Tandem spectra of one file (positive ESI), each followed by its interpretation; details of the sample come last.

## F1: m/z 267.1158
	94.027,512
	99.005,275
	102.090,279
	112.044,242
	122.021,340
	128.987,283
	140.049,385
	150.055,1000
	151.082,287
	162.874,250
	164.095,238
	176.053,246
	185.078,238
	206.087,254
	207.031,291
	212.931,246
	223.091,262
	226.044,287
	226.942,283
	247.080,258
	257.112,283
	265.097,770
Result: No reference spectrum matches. No confident formula. Losses from the precursor: C3H9NO2 to 176.053. tR 4.2 min.

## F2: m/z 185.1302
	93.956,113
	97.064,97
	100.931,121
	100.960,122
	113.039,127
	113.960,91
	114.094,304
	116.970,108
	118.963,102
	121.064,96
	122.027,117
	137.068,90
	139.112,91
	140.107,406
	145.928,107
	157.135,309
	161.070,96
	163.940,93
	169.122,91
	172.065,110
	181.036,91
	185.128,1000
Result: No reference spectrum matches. No confident formula. Losses from the precursor: CO to 157.135, CH3NO to 140.107. Small ions: 157.135 C8H17N2O+. tR 2.1 min.

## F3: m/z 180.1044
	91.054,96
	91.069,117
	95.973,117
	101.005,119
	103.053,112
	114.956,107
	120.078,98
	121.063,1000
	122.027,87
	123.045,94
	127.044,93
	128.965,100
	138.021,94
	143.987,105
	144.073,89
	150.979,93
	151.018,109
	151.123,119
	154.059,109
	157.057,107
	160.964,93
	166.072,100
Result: Best ion formula, uncertain: C10H14NO2+. Confidence 0.79. tR 2.2 min.
Fragment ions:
  91.054 C7H7+ (C3H7NO2 lost)
  103.053 C8H7+ (C2H7NO2 lost)
  121.063 C8H9O+ (C2H5NO lost)
  123.045 C7H7O2+ (C3H7N lost)

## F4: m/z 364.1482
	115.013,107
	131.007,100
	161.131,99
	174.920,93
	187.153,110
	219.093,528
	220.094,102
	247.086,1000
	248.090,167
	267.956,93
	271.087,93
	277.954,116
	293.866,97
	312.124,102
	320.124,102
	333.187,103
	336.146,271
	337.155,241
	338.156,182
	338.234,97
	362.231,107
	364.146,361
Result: Best ion formula, uncertain: C24H18N3O+. Confidence 0.58. tR 7.8 min.
Structure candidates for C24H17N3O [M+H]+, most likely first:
  43% Trisindoline, O=C1Nc2ccccc2C1(c1c[nH]c2ccccc12)c1c[nH]c2ccccc12
  5% O=C1c2ccccc2NC1(c1c[nH]c2ccccc12)c1c[nH]c2ccccc12
  52% not listed
Fragment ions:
  219.093 C15H11N2+
  247.086 C16H11N2O+
  271.087 C18H11N2O+ (C6H7N lost)
  336.146 C23H18N3+ (CO lost)
  364.146 C24H18N3O+ precursor

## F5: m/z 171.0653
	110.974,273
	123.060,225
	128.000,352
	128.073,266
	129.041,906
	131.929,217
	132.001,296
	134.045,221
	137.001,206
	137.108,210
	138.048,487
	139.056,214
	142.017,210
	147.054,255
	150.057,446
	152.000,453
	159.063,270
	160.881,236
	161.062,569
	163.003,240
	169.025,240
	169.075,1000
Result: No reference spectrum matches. No confident formula. Losses from the precursor: CH4S to 123.060. tR 3.0 min.

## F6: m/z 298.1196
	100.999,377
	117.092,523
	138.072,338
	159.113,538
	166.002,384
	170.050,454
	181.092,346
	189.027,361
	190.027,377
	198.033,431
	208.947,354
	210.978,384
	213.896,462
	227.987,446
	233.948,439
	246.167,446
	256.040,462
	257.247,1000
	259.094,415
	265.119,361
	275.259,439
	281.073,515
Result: Best ion formula, uncertain: C14H17N3NaO3+. This ion alone may not settle the call. tR 1.5 min.

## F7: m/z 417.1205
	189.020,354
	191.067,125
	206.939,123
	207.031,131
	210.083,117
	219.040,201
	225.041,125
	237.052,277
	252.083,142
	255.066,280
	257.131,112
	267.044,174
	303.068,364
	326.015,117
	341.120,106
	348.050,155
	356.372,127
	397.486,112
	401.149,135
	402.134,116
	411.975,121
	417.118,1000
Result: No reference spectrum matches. No confident formula. Losses from the precursor: C6H10O5 to 255.066, C6H12O6 to 237.052. tR 2.7 min.

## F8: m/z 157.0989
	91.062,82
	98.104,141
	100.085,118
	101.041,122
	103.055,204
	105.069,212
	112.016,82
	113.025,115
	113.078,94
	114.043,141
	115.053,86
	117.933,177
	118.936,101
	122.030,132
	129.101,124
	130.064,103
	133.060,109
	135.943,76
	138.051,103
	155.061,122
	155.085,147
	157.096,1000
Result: Best ion formula, uncertain: C7H13N2O2+. A better scan would help confirm this. Much of the strong signal is not assigned to this ion. tR 0.7 min.

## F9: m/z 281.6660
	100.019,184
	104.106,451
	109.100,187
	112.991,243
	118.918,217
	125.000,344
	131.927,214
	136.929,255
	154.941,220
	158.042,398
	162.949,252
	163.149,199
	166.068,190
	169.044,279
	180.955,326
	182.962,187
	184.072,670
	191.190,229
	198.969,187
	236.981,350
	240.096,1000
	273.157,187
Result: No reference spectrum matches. No confident formula. tR 10.1 min.

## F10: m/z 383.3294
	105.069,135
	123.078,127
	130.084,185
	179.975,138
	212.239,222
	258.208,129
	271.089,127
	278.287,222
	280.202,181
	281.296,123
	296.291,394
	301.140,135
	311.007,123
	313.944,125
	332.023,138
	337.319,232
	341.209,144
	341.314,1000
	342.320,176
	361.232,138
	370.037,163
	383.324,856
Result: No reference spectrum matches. Ranked ion formulas (unconfirmed): C22H43N2O3+ (score 0.21, explains 52%). Losses from the precursor: C2H2O to 341.314, CH2O2 to 337.319. tR 8.7 min.

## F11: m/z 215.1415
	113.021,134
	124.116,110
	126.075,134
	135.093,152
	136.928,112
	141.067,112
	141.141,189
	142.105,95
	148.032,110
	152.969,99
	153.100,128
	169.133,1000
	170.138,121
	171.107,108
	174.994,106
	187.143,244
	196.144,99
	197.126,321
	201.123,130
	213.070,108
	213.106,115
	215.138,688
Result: Best ion formula, uncertain: C10H19N2O3+. Confidence 0.54. tR 0.9 min.
Fragment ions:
  135.093 C8H11N2+ (C2H8O3 lost)
  141.067 C6H9N2O2+ (C4H10O lost)
  153.100 C8H13N2O+ (C2H6O2 lost)
  169.133 C9H17N2O+ (CH2O2 lost)
  187.143 C9H19N2O2+ (CO lost)
  197.126 C10H17N2O2+ (H2O lost)
  201.123 C9H17N2O3+ (CH2 lost)
  215.138 C10H19N2O3+ precursor

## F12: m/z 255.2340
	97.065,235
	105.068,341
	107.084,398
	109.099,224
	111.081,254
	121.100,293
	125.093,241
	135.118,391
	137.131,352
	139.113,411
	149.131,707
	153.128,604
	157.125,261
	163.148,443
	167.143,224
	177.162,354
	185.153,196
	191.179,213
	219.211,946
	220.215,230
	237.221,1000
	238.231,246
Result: Likely formula C16H30O2 ([M+H]+, ion C16H31O2+). Confidence 0.85. tR 11.5 min.
Fragment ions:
  97.065 C6H9O+
  105.068 C8H9+
  107.084 C8H11+
  111.081 C7H11O+
  121.100 C9H13+
  135.118 C10H15+
  137.131 C10H17+
  139.113 C9H15O+
  153.128 C10H17O+
  167.143 C11H19O+ (C5H12O lost)
  177.162 C13H21+ (C3H10O2 lost)
  185.153 C11H21O2+ (C5H10 lost)
  191.179 C14H23+ (C2H8O2 lost)
  219.211 C16H27+ (2 H2O lost)
  237.221 C16H29O+ (H2O lost)

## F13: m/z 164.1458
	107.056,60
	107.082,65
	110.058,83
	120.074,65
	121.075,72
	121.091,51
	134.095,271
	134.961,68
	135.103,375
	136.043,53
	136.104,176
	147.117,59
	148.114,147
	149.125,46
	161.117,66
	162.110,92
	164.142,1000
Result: Composition C11H18N+; not identified further. A better scan would help confirm this. tR 12.4 min.

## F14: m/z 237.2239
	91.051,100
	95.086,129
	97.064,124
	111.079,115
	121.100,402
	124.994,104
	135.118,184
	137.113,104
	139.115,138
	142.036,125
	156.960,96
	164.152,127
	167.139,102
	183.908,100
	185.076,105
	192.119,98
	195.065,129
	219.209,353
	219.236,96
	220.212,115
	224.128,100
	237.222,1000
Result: Best ion formula, uncertain: C16H29O+. tR 11.5 min.

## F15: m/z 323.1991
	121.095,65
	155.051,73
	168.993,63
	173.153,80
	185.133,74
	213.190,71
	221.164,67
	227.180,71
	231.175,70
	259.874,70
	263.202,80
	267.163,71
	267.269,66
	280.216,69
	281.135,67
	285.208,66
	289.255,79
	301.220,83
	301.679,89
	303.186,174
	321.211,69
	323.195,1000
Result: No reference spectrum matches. No confident formula. Small ions: 121.095 C4H13N2O2+. tR 11.2 min.

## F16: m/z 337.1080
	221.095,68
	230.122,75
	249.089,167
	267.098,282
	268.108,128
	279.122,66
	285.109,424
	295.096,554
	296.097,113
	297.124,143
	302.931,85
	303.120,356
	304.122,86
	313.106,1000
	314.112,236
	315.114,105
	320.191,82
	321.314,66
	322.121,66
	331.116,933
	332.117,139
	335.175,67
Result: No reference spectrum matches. No confident formula. Losses from the precursor: H2S to 303.120, C2H2O to 295.096. tR 3.3 min.

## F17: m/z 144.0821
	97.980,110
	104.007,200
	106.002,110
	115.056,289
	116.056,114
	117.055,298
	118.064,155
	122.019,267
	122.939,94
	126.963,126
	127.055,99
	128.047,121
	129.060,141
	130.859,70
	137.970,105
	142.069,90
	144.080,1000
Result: Best ion formula, uncertain: C10H10N+. tR 8.6 min.

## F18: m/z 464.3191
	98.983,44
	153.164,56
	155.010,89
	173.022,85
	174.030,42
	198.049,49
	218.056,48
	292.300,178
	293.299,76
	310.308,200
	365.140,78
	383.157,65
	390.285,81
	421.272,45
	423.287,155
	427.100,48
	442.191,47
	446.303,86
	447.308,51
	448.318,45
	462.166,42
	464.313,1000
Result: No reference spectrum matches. Ranked ion formulas (unconfirmed): C23H47NO6P+ (score 0.08, explains 69%). Losses from the precursor: H2O to 446.303. Small ions: 153.164 C11H21+. tR 9.6 min.

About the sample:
Source: Fusobacterium periodonticum
Acquired on: maXis
Material: biofilm extract
Dataset: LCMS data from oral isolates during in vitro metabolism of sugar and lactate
